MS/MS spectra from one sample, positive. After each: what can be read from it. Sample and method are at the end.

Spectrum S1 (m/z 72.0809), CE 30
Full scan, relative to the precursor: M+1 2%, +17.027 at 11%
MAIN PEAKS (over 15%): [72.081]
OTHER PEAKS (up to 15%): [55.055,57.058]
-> C4H10N+; most likely C4H9N as [M+H]+. No structure assigned. tR 7.3 min.
Annotated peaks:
  55.055 = C4H7+ loss of NH3
  72.081 = C4H10N+ precursor
Candidates, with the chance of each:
  Pyrrolidine, C1CCNC1 as [M+H]+ 0.25
  1-amino-2-methylpropan-2-ol, CC(C)(O)CN as [M+H-H2O]+ 0.05
  none of these 0.70

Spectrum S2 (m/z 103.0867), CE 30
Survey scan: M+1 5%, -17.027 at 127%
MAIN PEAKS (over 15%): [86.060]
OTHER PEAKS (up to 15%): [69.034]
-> Likely Gabamide, NCCCC(N)=O (C4H10N2O, [M+H]+). Likely class: Carboxylic acids and derivatives. tR 7.3 min.
Annotated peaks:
  86.060 = C4H8NO+ loss of NH3
Candidates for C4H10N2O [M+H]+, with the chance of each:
  Gabamide, NCCCC(N)=O 0.79
  none of these 0.21

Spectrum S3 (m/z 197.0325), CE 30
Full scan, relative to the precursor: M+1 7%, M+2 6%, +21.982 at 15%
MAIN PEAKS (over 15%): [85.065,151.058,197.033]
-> [M+K]+ of C6H10N2O3; best candidate, uncertain: 1-(1H-imidazol-4-yl)propane-1,2,3-triol, OCC(O)C(O)c1c[nH]cn1. Likely class: Azoles. Another ion of the same compound would help confirm this. tR 7.4 min.
Annotated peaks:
  85.065 = C5H9O+
  197.033 = C6H10KN2O3+ precursor

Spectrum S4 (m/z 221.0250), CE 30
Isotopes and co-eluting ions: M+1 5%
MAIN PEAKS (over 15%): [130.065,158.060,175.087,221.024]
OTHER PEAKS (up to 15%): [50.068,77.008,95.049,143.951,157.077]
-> No confident formula. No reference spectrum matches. tR 7.4 min.

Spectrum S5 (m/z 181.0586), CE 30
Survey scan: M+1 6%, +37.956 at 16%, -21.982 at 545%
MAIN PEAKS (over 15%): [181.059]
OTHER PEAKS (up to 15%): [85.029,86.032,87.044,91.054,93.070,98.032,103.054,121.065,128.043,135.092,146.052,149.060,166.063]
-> Composition C6H10N2NaO3+; not identified further. Another ion of the same compound would help confirm this. tR 7.4 min.

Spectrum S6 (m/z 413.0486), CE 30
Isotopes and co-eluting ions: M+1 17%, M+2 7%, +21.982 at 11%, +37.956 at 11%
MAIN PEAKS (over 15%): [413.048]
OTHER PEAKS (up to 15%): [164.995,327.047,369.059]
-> C15H18KO11+; most likely C15H18O11 as [M+K]+. No structure assigned. Another ion of the same compound would help confirm this. tR 7.4 min.
Annotated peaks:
  164.995 = C6H6KO3+
  369.059 = C14H18KO9+ loss of CO2
  413.048 = C15H18KO11+ precursor

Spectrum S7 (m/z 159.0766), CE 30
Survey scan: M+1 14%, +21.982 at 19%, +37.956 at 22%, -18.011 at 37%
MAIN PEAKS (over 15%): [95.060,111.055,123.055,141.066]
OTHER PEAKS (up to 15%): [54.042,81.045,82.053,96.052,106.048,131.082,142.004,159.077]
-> Likely 1-(1H-imidazol-4-yl)propane-1,2,3-triol, OCC(O)C(O)c1c[nH]cn1 (C6H10N2O3, [M+H]+). Likely class: Azoles. tR 7.4 min.
Annotated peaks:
  81.045 = C4H5N2+ loss of C2H6O3
  95.060 = C5H7N2+ loss of CH2O2 + H2O
  111.055 = C5H7N2O+ loss of CH4O2
  123.055 = C6H7N2O+ loss of 2 H2O
  141.066 = C6H9N2O2+ loss of H2O
  159.077 = C6H11N2O3+ precursor
Candidates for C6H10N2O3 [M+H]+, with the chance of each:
  1-(1H-imidazol-4-yl)propane-1,2,3-triol, OCC(O)C(O)c1c[nH]cn1 0.75
  none of these 0.25

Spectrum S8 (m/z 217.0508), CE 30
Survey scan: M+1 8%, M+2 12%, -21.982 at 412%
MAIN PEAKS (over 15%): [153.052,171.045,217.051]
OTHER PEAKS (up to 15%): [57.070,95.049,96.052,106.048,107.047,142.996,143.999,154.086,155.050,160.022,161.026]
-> Best ion formula, uncertain: C7H14NaO4S+. tR 7.4 min.
Annotated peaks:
  95.049 = C6H7O+
  153.052 = C6H10NaO3+ loss of CH4OS
  155.050 = C6H12NaOS+ loss of CH2O3
  161.026 = C6H9O3S+ loss of CH5NaO
  171.045 = C6H12NaO2S+ loss of CH2O2
  217.051 = C7H14NaO4S+ precursor

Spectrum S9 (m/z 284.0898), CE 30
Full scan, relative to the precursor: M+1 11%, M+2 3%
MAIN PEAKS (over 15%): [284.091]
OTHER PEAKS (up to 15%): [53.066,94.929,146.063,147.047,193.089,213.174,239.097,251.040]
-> Composition C11H19KNO5+; not identified further. Another ion of the same compound would help confirm this. tR 7.4 min.

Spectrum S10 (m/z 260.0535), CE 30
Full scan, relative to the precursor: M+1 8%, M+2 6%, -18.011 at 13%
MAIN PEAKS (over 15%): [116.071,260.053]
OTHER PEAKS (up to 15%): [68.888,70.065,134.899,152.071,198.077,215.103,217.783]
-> Best ion formula, uncertain: C6H15NO8P+. This scan alone may not settle the call. tR 7.4 min.
Annotated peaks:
  70.065 = C4H8N+
  116.071 = C5H10NO2+
  260.053 = C6H15NO8P+ precursor

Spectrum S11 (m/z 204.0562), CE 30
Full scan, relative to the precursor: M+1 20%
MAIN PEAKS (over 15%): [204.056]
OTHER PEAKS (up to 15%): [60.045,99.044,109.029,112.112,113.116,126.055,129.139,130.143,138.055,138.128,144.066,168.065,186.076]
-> Best ion formula, uncertain: C6H12NaO6+. The selected precursor is its M+1 isotope peak. tR 7.4 min.

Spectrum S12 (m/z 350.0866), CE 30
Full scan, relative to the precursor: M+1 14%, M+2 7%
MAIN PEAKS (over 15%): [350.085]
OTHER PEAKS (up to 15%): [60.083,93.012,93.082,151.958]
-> Composition C12H17KN5O5+; not identified further. Another ion of the same compound would help confirm this. tR 7.4 min.

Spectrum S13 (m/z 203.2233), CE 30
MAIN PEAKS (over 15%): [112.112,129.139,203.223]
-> [M+H]+ of C10H26N4; best candidate, uncertain: Spermine, NCCCNCCCCNCCCN. Likely class: Organonitrogen compounds. The spectrum may be mixed. tR 7.4 min.
Annotated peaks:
  129.139 = C7H17N2+ loss of C3H10N2
  203.223 = C10H27N4+ precursor
Candidates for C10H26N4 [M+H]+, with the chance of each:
  Spermine, NCCCNCCCCNCCCN 0.68
  none of these 0.32

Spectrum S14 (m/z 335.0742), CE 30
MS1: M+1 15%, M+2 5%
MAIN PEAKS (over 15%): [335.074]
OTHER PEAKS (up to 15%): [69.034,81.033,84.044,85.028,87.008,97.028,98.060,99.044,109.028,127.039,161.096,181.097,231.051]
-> C11H20KO9+; most likely C11H20O9 as [M+K]+. No structure assigned. Another ion of the same compound would help confirm this. tR 7.4 min.
Annotated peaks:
  69.034 = C4H5O+
  81.033 = C5H5O+
  85.028 = C4H5O2+
  87.008 = C3H3O3+
  97.028 = C5H5O2+
  99.044 = C5H7O2+
  109.028 = C6H5O2+
  127.039 = C6H7O3+
  231.051 = C9H11O7+
  335.074 = C11H20KO9+ precursor

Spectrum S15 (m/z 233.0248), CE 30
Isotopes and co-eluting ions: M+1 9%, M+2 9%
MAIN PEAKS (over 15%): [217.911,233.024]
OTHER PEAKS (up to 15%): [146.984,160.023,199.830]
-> Likely inorganic or metal-containing ion. tR 7.5 min.

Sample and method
Sample origin: Arabidopsis thaliana
Acquired on: Thermo Q Exactive HF hybrid Orbitrap
This injection: material: plant tissue; method: HILIC amide, positive mode
Study: Arabidopsis Nit1 knockout metabolomics
